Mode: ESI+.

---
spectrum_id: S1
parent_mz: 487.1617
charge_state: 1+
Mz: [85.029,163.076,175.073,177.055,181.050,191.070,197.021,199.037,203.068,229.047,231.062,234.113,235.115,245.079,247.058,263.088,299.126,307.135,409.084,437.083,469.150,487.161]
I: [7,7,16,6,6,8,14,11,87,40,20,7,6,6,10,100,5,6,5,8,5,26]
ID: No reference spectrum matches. Candidate ion formulas, none certain: C21H28N4NaO6S+, score 0.11. Observed at 3.4 min.

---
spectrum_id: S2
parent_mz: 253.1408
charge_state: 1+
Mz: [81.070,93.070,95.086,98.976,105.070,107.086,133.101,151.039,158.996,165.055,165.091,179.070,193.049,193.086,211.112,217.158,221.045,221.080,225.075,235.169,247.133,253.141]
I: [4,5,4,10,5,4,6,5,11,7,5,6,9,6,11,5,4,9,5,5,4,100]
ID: Tentative composition C12H22NaO4+. A better scan would help confirm this. Observed at 3.5 min.

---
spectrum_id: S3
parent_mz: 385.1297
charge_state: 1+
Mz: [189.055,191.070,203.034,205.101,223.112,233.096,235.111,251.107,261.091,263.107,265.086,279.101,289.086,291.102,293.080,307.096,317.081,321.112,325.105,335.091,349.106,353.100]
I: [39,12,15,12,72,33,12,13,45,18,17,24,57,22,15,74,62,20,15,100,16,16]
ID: C21H21O7+; most likely C21H20O7 as [M+H]+. No structure assigned. Observed at 3.6 min.
Fragment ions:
  m/z 189.055 C11H9O3+ loss of C10H12O4
  m/z 191.070 C11H11O3+ loss of C10H10O4
  m/z 203.034 C11H7O4+ loss of C10H14O3
  m/z 205.101 C16H13+ loss of C5H8O7
  m/z 223.112 C16H15O+ loss of C5H6O6
  m/z 233.096 C17H13O+ loss of C4H8O6
  m/z 235.111 C17H15O+ loss of C4H6O6
  m/z 251.107 C17H15O2+ loss of C4H6O5
  m/z 261.091 C18H13O2+ loss of C3H8O5
  m/z 263.107 C18H15O2+ loss of C3H6O5
  m/z 265.086 C17H13O3+ loss of C4H8O4
  m/z 279.101 C18H15O3+ loss of C3H6O4
  m/z 289.086 C19H13O3+ loss of C2H8O4
  m/z 291.102 C19H15O3+ loss of C2H6O4
  m/z 293.080 C18H13O4+ loss of C3H8O3
  m/z 307.096 C19H15O4+ loss of C2H6O3
  m/z 317.081 C20H13O4+ loss of CH8O3
  m/z 321.112 C20H17O4+ loss of CH2O2 + H2O

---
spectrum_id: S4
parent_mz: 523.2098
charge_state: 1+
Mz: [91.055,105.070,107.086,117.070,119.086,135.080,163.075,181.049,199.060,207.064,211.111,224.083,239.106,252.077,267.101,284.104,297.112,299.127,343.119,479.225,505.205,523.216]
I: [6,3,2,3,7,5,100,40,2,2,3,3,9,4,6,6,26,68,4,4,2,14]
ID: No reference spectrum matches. Candidate ion formulas, none certain: C33H31O6+, score 0.15. By mass alone: 135.080 C9H11O+, 119.086 C9H11+, 91.055 C7H7+. Observed at 3.7 min.

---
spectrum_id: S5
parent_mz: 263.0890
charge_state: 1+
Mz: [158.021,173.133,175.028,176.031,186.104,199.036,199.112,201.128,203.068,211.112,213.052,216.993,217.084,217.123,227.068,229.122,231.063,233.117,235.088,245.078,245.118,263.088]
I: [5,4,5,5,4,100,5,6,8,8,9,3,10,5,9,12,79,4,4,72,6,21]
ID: Tentative composition C12H16NaO5+. May be an in-source fragment. Observed at 3.7 min.
Fragment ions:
  m/z 203.068 C10H12NaO3+ loss of C2H4O2
  m/z 217.084 C11H14NaO3+ loss of CH2O2
  m/z 231.063 C11H12NaO4+ loss of CH4O
  m/z 245.078 C12H14NaO4+ loss of H2O
  m/z 263.088 precursor

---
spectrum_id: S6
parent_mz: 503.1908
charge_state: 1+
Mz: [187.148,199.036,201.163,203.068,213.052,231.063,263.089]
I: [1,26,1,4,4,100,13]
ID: Tentative composition C24H32NaO10+. Observed at 3.8 min.
Fragment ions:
  m/z 199.036 C10H8NaO3+
  m/z 213.052 C11H10NaO3+
  m/z 231.063 C11H12NaO4+
  m/z 263.089 C12H16NaO5+

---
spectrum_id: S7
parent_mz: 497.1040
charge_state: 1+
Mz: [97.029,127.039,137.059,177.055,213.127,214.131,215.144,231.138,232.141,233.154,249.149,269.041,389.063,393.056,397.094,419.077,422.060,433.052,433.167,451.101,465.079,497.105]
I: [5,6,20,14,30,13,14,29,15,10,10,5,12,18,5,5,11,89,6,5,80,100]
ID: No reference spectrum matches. Candidate ion formulas, none certain: C20H21N2O13+, score 0.59; C21H25N2O8S2+, score 0.40. The first would be C20H20N2O13 as [M+H]+. Assuming C20H21N2O13+: fragments: 465.079 C19H17N2O12+, 433.052 C18H13N2O11+, 393.056 C16H13N2O10+, 389.063 C17H13N2O9+, 269.041 C10H9N2O7+, 213.127 C15H17O+, 177.055 C10H9O3+, 137.059 C8H9O2+, 127.039 C6H7O3+, 97.029 C5H5O2+. Neutral losses: CH4O to 465.079. Observed at 3.9 min.

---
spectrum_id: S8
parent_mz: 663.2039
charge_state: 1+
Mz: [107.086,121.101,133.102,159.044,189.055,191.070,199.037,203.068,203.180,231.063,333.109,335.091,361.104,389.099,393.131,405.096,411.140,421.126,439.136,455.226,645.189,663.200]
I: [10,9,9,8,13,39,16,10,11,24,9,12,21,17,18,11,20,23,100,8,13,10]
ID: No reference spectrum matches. No confident formula. By mass alone: 133.102 C10H13+, 121.101 C9H13+, 107.086 C8H11+. Observed at 3.9 min.

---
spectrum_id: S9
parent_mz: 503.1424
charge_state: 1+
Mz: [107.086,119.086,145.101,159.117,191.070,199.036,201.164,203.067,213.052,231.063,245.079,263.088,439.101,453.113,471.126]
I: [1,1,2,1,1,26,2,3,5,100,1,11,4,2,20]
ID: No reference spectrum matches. Candidate ion formulas, none certain: C20H28N2O11P+, score 0.55. The first would be C20H27N2O11P as [M+H]+. Assuming C20H28N2O11P+: main product ions: 263.088 C9H15N2O7+, 231.063 C6H16O7P+, 213.052 C6H14O6P+, 199.036 C5H12O6P+. Observed at 4.0 min.

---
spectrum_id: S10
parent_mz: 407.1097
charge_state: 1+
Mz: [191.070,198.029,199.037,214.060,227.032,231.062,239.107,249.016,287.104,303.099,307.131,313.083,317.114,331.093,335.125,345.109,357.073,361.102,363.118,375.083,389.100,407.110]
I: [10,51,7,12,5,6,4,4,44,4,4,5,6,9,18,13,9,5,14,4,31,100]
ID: Tentative composition C21H20NaO7+. This ion alone may not settle the call. Observed at 4.0 min.
Fragment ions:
  m/z 191.070 C11H11O3+
  m/z 198.029 C10H7NaO3+•
  m/z 199.037 C10H8NaO3+
  m/z 214.060 C11H11NaO3+•
  m/z 227.032 C11H8NaO4+ loss of C10H12O3
  m/z 231.062 C11H12NaO4+ loss of C10H8O3
  m/z 239.107 C16H15O2+ loss of C5H5NaO5
  m/z 287.104 C18H16NaO2+ loss of C3H4O5
  m/z 303.099 C18H16NaO3+ loss of C3H4O4
  m/z 307.131 C18H20NaO3+ loss of C3O4
  m/z 313.083 C19H14NaO3+ loss of C2H6O4
  m/z 317.114 C19H18NaO3+ loss of C2H2O4
  m/z 335.125 C19H20NaO4+ loss of C2O3
  m/z 389.100 C21H18NaO6+ loss of H2O
  m/z 407.110 precursor

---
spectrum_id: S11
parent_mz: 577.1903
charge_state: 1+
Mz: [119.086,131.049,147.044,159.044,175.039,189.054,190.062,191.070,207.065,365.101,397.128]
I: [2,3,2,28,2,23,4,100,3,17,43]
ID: Tentative composition C28H33O13+. Observed at 4.0 min.
Fragment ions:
  m/z 159.044 C10H7O2+
  m/z 189.054 C11H9O3+
  m/z 191.070 C11H11O3+
  m/z 365.101 C21H17O6+
  m/z 397.128 C22H21O7+ loss of C6H12O6

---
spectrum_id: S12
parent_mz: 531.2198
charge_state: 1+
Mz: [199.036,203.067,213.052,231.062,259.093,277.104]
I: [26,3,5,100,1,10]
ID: Tentative composition C26H36NaO10+. Observed at 4.1 min.
Fragment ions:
  m/z 199.036 C10H8NaO3+
  m/z 213.052 C11H10NaO3+
  m/z 231.062 C11H12NaO4+
  m/z 277.104 C13H18NaO5+

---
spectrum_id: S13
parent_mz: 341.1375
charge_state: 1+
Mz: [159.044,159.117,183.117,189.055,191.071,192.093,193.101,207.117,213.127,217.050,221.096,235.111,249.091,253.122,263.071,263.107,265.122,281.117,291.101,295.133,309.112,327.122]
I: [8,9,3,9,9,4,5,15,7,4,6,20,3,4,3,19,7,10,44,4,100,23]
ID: C20H21O5+; most likely C20H20O5 as [M+H]+. No structure assigned. Observed at 4.2 min.
Fragment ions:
  m/z 159.044 C10H7O2+ loss of C10H14O3
  m/z 159.117 C12H15+ loss of C8H6O5
  m/z 189.055 C11H9O3+ loss of C9H12O2
  m/z 191.071 C11H11O3+ loss of C9H10O2
  m/z 193.101 C15H13+ loss of C5H8O5
  m/z 207.117 C16H15+ loss of C4H6O5
  m/z 213.127 C15H17O+ loss of C5H4O4
  m/z 221.096 C16H13O+ loss of C4H8O4
  m/z 235.111 C17H15O+ loss of C3H6O4
  m/z 253.122 C17H17O2+ loss of C3H4O3
  m/z 263.107 C18H15O2+ loss of C2H6O3
  m/z 265.122 C18H17O2+ loss of C2H4O3
  m/z 281.117 C18H17O3+ loss of C2H4O2
  m/z 291.101 C19H15O3+ loss of CH6O2
  m/z 295.133 C19H19O3+ loss of CH2O2
  m/z 309.112 C19H17O4+ loss of CH4O
  m/z 327.122 C19H19O5+ loss of CH2

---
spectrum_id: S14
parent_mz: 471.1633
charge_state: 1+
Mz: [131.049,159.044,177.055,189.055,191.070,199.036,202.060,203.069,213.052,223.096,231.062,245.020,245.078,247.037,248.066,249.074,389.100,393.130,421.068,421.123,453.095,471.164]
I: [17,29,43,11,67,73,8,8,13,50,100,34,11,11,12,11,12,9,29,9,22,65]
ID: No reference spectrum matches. Candidate ion formulas, none certain: C24H24N4NaO5+, score 0.11. Observed at 4.4 min.

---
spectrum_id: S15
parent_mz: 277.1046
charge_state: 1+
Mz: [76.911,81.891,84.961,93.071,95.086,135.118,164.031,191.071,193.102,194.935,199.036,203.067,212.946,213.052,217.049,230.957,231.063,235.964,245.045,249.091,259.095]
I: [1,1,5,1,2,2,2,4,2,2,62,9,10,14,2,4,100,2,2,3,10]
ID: Tentative composition C13H18NaO5+. A better scan would help confirm this. Observed at 4.5 min.
Fragment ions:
  m/z 203.067 C10H12NaO3+ loss of C3H6O2
  m/z 231.063 C11H12NaO4+ loss of C2H6O
  m/z 259.095 C13H16NaO4+ loss of H2O

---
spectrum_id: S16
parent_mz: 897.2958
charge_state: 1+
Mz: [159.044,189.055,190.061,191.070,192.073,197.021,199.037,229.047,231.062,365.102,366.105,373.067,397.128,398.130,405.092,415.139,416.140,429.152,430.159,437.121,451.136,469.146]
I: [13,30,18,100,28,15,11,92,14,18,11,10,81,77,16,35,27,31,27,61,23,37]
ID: Tentative composition C46H50NaO17+. This ion alone may not settle the call. Observed at 4.8 min.
Fragment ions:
  m/z 159.044 C10H7O2+
  m/z 189.055 C11H9O3+
  m/z 190.061 C9H11NaO3+•
  m/z 191.070 C11H11O3+
  m/z 197.021 C10H6NaO3+
  m/z 199.037 C10H8NaO3+
  m/z 229.047 C11H10NaO4+
  m/z 231.062 C11H12NaO4+
  m/z 365.102 C21H17O6+
  m/z 397.128 C22H21O7+
  m/z 398.130 C29H18O2+•
  m/z 415.139 C22H23O8+
  m/z 416.140 C29H20O3+•
  m/z 429.152 C21H26NaO8+
  m/z 430.159 C21H27NaO8+•
  m/z 437.121 C22H22NaO8+
  m/z 451.136 C23H24NaO8+

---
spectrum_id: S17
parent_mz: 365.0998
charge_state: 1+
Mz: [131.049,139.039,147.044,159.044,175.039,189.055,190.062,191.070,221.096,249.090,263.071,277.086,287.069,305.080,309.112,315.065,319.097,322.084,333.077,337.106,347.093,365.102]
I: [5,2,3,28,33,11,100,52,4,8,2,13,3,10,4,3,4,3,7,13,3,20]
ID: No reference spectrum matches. No confident formula. Neutral losses: CO to 337.106, C2H4O2 to 305.080. Observed at 4.8 min.

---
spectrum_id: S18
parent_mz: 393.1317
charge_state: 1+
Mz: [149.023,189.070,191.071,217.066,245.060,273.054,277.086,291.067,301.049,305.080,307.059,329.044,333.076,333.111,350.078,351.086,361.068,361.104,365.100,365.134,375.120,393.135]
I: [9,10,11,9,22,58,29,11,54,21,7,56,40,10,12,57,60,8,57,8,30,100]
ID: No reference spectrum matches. No confident formula. Neutral losses: C3H6 to 351.086, C2H4O2 to 333.111. Observed at 4.9 min.

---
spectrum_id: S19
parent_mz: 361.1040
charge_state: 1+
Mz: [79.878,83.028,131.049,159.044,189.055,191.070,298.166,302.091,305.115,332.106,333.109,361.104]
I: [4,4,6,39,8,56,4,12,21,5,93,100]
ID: Tentative composition C20H18NaO5+. Observed at 4.9 min.
Fragment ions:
  m/z 131.049 C9H7O+
  m/z 159.044 C10H7O2+
  m/z 189.055 C11H9O3+ loss of C9H9NaO2
  m/z 191.070 C11H11O3+ loss of C9H7NaO2
  m/z 302.091 C18H15NaO3+•
  m/z 305.115 C18H18NaO3+ loss of C2O2
  m/z 333.109 C19H18NaO4+ loss of CO
  m/z 361.104 precursor

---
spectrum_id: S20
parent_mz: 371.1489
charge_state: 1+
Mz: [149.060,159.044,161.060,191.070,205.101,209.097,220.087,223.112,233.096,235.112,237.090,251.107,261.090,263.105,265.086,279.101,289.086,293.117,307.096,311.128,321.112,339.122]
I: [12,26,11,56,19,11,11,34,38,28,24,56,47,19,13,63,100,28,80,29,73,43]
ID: C21H23O6+; most likely C21H22O6 as [M+H]+. No structure assigned. Observed at 4.9 min.
Fragment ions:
  m/z 149.060 C9H9O2+
  m/z 159.044 C10H7O2+
  m/z 161.060 C10H9O2+
  m/z 191.070 C11H11O3+ loss of C10H12O3
  m/z 205.101 C16H13+ loss of C5H10O6
  m/z 209.097 C15H13O+ loss of C6H10O5
  m/z 223.112 C16H15O+ loss of C5H8O5
  m/z 233.096 C17H13O+ loss of C4H10O5
  m/z 235.112 C17H15O+ loss of C4H8O5
  m/z 237.090 C16H13O2+ loss of C5H10O4
  m/z 251.107 C17H15O2+ loss of C4H8O4
  m/z 265.086 C17H13O3+ loss of C4H10O3
  m/z 279.101 C18H15O3+ loss of C3H8O3
  m/z 289.086 C19H13O3+ loss of C2H10O3
  m/z 293.117 C19H17O3+ loss of C2H6O3
  m/z 311.128 C19H19O4+ loss of C2H4O2
  m/z 321.112 C20H17O4+ loss of CH6O2

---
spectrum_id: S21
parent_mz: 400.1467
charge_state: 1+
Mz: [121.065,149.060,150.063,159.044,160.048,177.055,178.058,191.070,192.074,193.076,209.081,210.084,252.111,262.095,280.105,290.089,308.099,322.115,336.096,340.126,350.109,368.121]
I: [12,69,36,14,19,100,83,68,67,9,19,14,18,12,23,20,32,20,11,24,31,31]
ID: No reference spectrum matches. No confident formula. Neutral losses: CH4O to 368.121, C2H4O2 to 340.126. By mass alone: 121.065 C8H9O+. Observed at 4.9 min.

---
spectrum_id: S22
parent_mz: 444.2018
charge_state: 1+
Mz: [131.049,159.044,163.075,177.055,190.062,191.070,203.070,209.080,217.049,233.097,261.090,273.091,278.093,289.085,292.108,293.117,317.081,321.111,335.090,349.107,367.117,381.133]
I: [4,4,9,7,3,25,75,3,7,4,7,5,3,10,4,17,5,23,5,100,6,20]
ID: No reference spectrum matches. Candidate ion formulas, none certain: C24H30NO7+, score 0.68. Assuming C24H30NO7+: peaks explained: 381.133 C22H21O6+, 367.117 C21H19O6+, 349.107 C21H17O5+, 293.117 C19H17O3+, 217.049 C12H9O4+, 203.070 C12H11O3+, 191.070 C11H11O3+, 177.055 C10H9O3+, 163.075 C10H11O2+. Observed at 5.0 min.

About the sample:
Sample origin: Stachytarpheta cayennensis
Mass spectrometer: Q Exactive
Method: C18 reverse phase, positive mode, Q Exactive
Latitude and longitude as deposited: 21.59 N, 157.96 W
Material: plant
Extract: methanol-water (4:1)
Data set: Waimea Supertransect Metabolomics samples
